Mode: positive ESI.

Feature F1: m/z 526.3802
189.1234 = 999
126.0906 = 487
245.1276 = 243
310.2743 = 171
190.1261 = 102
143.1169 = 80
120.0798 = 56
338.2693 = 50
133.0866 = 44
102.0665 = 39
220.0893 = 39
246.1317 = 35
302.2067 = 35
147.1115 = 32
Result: Tentative composition C28H52N3O6+. Observed at 9.5 min.

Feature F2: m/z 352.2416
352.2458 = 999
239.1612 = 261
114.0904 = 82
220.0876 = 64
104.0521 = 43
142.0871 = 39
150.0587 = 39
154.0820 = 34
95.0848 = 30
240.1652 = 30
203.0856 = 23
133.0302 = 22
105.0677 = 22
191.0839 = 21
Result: Ion C18H35NNaO4+, likely [M+Na]+ of C18H35NO4; structure open. Another ion of the same compound would help confirm this. Observed at 9.7 min.

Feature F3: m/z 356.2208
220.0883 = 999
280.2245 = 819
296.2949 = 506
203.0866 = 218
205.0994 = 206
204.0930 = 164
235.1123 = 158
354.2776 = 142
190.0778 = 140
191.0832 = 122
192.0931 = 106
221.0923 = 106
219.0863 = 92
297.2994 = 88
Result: Tentative composition C19H34NO3S+. This scan alone may not settle the call. Some main peaks are unassigned, so the spectrum may be mixed. Observed at 9.9 min.

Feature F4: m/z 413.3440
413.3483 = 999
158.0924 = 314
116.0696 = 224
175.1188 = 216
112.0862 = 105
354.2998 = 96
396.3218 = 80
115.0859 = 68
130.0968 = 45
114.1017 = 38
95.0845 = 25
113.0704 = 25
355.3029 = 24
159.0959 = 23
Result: [M+H]+ of C22H44N4O3; probably C16:0 N-Acyl Arginine, CCCCCCCCCCCCCCCC(=O)NC(CCCN=C(N)N)C(=O)O or a near isomer. Observed at 9.9 min.
Structure candidates for C22H44N4O3 [M+H]+, most likely first: C16:0 N-Acyl Arginine, CCCCCCCCCCCCCCCC(=O)NC(CCCN=C(N)N)C(=O)O (0.71); none of these (0.29)

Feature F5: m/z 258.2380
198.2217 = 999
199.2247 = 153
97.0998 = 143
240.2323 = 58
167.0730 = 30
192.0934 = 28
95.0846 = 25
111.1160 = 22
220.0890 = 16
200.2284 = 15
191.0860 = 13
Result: Tentative composition C15H32NO2+. Another ion of the same compound would help confirm this. Observed at 9.9 min.

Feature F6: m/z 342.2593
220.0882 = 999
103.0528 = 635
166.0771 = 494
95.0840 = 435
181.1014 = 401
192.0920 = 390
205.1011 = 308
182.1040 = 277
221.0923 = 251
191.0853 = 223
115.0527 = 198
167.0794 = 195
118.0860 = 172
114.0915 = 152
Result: Composition C19H36NO4+; not identified further. This scan alone may not settle the call. Some main peaks are unassigned, so the spectrum may be mixed. Observed at 10.0 min.

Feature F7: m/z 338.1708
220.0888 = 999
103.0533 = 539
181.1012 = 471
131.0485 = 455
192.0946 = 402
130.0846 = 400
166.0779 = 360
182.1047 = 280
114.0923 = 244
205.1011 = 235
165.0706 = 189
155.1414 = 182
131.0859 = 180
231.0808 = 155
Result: Low-mass fragments fit 114.0923 C6H12NO+. Observed at 10.0 min.

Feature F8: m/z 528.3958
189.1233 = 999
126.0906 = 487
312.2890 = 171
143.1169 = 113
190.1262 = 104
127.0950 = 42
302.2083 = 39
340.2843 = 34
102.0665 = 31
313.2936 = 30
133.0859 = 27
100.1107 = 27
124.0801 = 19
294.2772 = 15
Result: Candidate ion formulas, none certain: C28H54N3O6+, score 0.25. Observed at 10.1 min.

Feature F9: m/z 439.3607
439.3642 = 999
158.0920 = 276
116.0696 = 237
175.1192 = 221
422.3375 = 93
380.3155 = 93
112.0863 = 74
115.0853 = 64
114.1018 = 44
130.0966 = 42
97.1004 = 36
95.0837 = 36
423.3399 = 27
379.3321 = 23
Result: Precursor loses NH3 to 422.3375. A weak lead: FA 18:1 amide of arginine, C24H46N4O3, [M+H]+. Observed at 10.1 min.

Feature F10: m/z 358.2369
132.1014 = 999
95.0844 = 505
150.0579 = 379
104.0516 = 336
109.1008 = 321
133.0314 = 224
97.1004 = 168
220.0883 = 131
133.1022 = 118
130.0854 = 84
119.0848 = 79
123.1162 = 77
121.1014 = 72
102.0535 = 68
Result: Peaks explained: 150.0579 C5H12NO2S+, 133.0314 C5H9O2S+, 132.1014 C6H14NO2+, 109.1008 C8H13+, 104.0516 C4H10NS+, 95.0844 C7H11+. Tentative composition C19H36NO3S+. Observed at 10.5 min.

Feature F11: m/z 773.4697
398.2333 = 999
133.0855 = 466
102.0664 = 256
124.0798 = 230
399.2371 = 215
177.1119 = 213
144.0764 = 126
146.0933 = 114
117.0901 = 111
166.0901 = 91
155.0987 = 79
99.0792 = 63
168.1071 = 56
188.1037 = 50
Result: Assigned ions: 146.0933 C8H13NNa+, 144.0764 C8H11NNa+, 117.0901 C6H13O2+. Tentative composition C38H74N2NaO8S2+. Observed at 10.5 min.

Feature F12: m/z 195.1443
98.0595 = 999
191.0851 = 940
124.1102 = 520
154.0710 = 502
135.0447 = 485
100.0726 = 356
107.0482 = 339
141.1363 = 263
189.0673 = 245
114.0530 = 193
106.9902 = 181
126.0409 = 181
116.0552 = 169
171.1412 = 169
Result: Low-mass fragments fit 141.1363 C8H17N2+. Observed at 10.5 min.

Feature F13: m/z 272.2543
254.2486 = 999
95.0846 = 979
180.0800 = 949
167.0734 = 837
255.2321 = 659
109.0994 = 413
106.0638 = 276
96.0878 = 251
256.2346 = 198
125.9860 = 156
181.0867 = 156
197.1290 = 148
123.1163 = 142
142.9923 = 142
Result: [M+H]+ of C16H33NO2; a weak lead is Myristoyl Ethanolamide, CCCCCCCCCCCCCC(=O)NCCO or something close to it. Observed at 10.7 min.

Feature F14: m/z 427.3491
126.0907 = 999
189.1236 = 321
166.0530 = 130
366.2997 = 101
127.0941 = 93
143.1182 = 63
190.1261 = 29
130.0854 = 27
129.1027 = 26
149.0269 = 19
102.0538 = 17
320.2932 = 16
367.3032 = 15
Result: Ion C24H47N2O4+, likely [M+H]+ of C24H46N2O4; structure open. Observed at 11.6 min.
Structure candidates for C24H46N2O4 [M+H]+, most likely first: 6-acetamido-2-(hexadecanoylamino)hexanoic acid, CCCCCCCCCCCCCCCC(=O)NC(CCCCNC(C)=O)C(=O)O (0.30); 2-acetamido-6-(hexadecanoylamino)hexanoic acid, CCCCCCCCCCCCCCCC(=O)NCCCCC(NC(C)=O)C(=O)O (0.29); none of these (0.41)

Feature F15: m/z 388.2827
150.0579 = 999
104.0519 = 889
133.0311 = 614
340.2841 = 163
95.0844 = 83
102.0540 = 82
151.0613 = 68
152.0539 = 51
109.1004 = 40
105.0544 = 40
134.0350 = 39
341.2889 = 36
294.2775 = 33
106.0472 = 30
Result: [M+H]+ of C21H41NO3S; probably Met-C16:0, CCCCCCCCCCCCCCCC(=O)NC(CCSC)C(=O)O or a near isomer. Observed at 12.9 min.
Structure candidates for C21H41NO3S [M+H]+, most likely first: Met-C16:0, CCCCCCCCCCCCCCCC(=O)NC(CCSC)C(=O)O (0.83); none of these (0.17)

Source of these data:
Source: Photorhabdus or Xenorhabdus
Instrument: impact
Preparation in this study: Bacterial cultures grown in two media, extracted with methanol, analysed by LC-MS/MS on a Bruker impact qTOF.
Extract: methanol
Material: bacterial culture extract
Method: Bruker impact qTOF LC-MS/MS
Data set: PhotoXeno Thai screen
Repository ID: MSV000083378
